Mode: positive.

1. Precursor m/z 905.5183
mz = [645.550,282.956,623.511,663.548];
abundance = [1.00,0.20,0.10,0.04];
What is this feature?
Lipid PI 38:6 (C47H79O13P, [M+Na]+); chains and positions are not fixed. A better scan would help confirm this. (p = 0.91). Retention 14.7 min.
Annotated peaks: m/z 645.550 C41H73O5+; m/z 623.511 C34H71O9+

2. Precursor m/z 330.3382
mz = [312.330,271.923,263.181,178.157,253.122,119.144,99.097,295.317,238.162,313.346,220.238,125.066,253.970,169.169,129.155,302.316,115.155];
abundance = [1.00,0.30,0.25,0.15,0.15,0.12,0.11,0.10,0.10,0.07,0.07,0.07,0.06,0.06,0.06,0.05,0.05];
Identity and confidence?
Tentative composition C20H44NO2+. Some main peaks are unassigned, so the spectrum may be mixed. Retention 14.6 min.

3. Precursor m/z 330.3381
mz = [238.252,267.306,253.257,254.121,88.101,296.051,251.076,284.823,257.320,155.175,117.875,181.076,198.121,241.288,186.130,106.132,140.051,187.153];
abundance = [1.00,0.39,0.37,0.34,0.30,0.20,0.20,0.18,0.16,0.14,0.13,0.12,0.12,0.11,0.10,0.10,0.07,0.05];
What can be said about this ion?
Tentative composition C20H44NO2+. Some main peaks are unassigned, so the spectrum may be mixed. Retention 14.0 min.

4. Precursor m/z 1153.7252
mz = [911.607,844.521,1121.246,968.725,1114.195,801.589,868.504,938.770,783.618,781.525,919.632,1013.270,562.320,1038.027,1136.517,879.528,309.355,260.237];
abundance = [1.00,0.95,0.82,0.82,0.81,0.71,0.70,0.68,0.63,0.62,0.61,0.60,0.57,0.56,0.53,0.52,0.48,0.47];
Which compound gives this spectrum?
Tentative composition C57H105N2O21+. Another ion of the same compound would help confirm this. Retention 14.3 min.

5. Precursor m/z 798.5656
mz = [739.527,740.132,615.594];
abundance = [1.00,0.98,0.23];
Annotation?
Ion C42H82NNaO9P+, likely [M+Na]+ of C42H82NO9P; structure open. A better scan would help confirm this. (p = 0.71). Retention 14.3 min.
Annotated peaks: m/z 739.527 C40H77NaO8P+ (C2H5NO lost); m/z 615.594 C38H79O5+

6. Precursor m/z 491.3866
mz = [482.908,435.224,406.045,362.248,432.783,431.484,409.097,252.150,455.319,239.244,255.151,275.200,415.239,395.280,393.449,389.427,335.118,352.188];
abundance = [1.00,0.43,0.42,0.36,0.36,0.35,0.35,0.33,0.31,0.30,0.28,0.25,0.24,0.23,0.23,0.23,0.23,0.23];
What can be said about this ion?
Tentative composition C29H51N2O4+. A better scan would help confirm this. Some main peaks are unassigned, so the spectrum may be mixed. Retention 14.7 min.

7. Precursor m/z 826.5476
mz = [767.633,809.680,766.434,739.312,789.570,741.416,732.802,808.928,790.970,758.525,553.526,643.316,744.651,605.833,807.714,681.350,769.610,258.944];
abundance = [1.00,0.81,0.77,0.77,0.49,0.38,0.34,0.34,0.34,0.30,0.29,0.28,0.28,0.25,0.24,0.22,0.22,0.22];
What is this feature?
Tentative composition C41H81NO13P+. Another ion of the same compound would help confirm this. Some main peaks are unassigned, so the spectrum may be mixed. Retention 14.8 min.

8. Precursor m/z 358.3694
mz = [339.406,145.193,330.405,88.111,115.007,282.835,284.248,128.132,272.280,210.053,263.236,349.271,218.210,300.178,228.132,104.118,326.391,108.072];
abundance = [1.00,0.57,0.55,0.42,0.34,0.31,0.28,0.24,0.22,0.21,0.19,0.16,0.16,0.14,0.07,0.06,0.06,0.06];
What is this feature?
Tentative composition C22H48NO2+. Retention 14.0 min.

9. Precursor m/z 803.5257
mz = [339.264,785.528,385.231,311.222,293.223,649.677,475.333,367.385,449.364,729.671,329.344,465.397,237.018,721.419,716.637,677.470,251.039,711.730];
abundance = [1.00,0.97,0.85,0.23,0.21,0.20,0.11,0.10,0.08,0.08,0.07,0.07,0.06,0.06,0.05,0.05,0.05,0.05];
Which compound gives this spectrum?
Tentative composition C46H76O9P+. A better scan would help confirm this. Retention 14.1 min.

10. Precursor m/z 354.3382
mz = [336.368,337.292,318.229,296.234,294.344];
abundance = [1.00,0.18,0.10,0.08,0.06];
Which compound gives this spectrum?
Tentative composition C22H44NO2+. Some main peaks are unassigned, so the spectrum may be mixed. Retention 14.1 min.

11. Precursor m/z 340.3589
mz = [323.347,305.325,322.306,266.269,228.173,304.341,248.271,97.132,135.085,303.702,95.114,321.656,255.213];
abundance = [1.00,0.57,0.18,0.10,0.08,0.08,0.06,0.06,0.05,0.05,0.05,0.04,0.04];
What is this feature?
Tentative composition C22H46NO+. A better scan would help confirm this. Some main peaks are unassigned, so the spectrum may be mixed. Retention 14.1 min.

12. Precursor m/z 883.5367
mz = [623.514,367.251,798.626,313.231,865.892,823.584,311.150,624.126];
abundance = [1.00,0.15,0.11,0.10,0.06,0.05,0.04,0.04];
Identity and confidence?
Probably PI 38:6, C47H79O13P, as [M+H]+. (p = 0.75). Retention 14.8 min.
Annotated peaks: m/z 623.514 C34H71O9+; m/z 311.150 C16H23O6+

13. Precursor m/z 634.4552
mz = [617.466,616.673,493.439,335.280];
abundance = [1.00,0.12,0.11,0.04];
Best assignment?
Ion formula C33H64NO10+; adduct and structure open. A better scan would help confirm this. Some main peaks are unassigned, so the spectrum may be mixed. Retention 14.7 min.

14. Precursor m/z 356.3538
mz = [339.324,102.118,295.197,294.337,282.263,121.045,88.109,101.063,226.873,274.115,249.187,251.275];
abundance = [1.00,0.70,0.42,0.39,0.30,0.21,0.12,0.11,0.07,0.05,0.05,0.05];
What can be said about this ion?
Ion formula C22H46NO2+; adduct and structure open. Some main peaks are unassigned, so the spectrum may be mixed. Retention 14.1 min.

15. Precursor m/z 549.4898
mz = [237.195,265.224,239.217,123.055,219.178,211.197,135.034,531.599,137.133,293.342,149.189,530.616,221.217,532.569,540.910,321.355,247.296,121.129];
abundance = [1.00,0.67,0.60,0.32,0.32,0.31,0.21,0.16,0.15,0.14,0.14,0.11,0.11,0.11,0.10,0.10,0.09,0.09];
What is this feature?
Ion formula C35H65O4+; adduct and structure open. A better scan would help confirm this. Some main peaks are unassigned, so the spectrum may be mixed. Retention 14.7 min.

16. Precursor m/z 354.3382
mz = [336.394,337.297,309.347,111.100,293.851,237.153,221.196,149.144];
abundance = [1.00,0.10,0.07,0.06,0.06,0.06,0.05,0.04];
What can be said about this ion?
Tentative composition C22H44NO2+. Some main peaks are unassigned, so the spectrum may be mixed. Retention 14.7 min.

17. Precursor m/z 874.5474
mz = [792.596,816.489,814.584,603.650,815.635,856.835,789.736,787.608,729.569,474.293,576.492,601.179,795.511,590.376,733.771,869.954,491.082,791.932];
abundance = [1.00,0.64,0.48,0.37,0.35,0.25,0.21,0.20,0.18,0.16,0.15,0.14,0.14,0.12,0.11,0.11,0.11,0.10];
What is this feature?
Tentative composition C45H81NO13P+. Another ion of the same compound would help confirm this. Some main peaks are unassigned, so the spectrum may be mixed. Retention 13.9 min.

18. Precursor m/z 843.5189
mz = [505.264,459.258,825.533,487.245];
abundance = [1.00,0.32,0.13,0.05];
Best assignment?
Ion formula C46H77NaO10P+; adduct and structure open. A better scan would help confirm this. Some main peaks are unassigned, so the spectrum may be mixed. Retention 14.0 min.

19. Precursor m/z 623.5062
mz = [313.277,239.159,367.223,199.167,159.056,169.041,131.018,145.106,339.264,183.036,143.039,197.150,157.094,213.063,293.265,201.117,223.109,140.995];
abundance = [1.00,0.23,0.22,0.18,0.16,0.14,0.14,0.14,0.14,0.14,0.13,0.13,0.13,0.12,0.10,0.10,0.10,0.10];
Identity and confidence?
Ion formula C41H67O4+; adduct and structure open. A better scan would help confirm this. Some main peaks are unassigned, so the spectrum may be mixed. Retention 14.8 min.

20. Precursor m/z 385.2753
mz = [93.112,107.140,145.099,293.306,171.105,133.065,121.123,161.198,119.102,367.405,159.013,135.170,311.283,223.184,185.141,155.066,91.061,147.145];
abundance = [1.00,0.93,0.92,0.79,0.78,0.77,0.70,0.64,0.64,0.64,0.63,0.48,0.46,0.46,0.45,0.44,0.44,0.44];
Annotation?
Tentative composition C25H37O3+. Some main peaks are unassigned, so the spectrum may be mixed. Retention 13.8 min.

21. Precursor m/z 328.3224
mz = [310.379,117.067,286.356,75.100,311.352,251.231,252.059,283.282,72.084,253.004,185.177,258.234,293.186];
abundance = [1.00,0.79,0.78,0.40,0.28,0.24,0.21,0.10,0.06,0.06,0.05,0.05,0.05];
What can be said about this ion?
Ion formula C20H42NO2+; adduct and structure open. Some main peaks are unassigned, so the spectrum may be mixed. Retention 13.8 min.

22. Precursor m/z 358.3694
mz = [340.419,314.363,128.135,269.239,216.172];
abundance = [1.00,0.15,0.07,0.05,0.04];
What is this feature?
Tentative composition C22H48NO2+. Some main peaks are unassigned, so the spectrum may be mixed. Retention 14.5 min.

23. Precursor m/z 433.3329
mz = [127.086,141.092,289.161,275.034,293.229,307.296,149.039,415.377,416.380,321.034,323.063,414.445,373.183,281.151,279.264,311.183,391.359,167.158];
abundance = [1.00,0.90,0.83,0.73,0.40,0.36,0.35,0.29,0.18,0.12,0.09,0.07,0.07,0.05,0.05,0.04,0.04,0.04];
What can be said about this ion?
Tentative composition C27H45O4+. Some main peaks are unassigned, so the spectrum may be mixed. Retention 14.5 min.

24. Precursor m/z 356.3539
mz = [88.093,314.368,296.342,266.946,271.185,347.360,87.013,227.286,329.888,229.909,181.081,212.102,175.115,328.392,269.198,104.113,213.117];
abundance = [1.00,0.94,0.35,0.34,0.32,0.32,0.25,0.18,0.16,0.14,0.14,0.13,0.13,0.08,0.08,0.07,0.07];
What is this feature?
Tentative composition C22H46NO2+. Retention 14.6 min.

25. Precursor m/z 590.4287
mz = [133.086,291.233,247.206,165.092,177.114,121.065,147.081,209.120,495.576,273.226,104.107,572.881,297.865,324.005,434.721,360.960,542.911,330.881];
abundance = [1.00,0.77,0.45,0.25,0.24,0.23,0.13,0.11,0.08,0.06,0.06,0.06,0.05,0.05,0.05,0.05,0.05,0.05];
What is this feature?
[M+NH4]+ of C31H56O9; a weak lead is CCCCCCCCCc1ccc(OCCOCCOCCOCCOCCOCCOCCOCCO)cc1 or something close to it. (p = 0.52). Retention 14.5 min.
Annotated peaks: m/z 291.233 C19H31O2+; m/z 247.206 C17H27O+; m/z 209.120 C15H15N+•; m/z 165.092 C10H13O2+; m/z 147.081 C10H11O+; m/z 121.065 C8H9O+
Candidates for C31H56O9 [M+NH4]+, with the chance of each: 33% CCCCCCCCCc1ccc(OCCOCCOCCOCCOCCOCCOCCOCCO)cc1; 4% CCC(C)CCC(CC)c1ccc(OCCOCCOCCOCCOCCOCCOCCOCCO)cc1; 4% CCCCCCC(C)(C)c1ccc(OCCOCCOCCOCCOCCOCCOCCOCCO)cc1; 3% CCCCC(CCCC)c1ccc(OCCOCCOCCOCCOCCOCCOCCOCCO)cc1; 56% not listed

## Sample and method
Sample origin: Homo sapiens
Mass spectrometer: LTQ Orbitrap Velos
Study design: Lipidomics of human HEK293T cells to see how SARS-CoV-2 changes host lipids. Cells were either infected with SARS-CoV-2 or mock-infected, or transfected with individual viral proteins or an empty vector control.
Sample: strain: HEK293T; material: cells; treatment: viral protein NSP13 plasmid; time: 48 h
Dataset: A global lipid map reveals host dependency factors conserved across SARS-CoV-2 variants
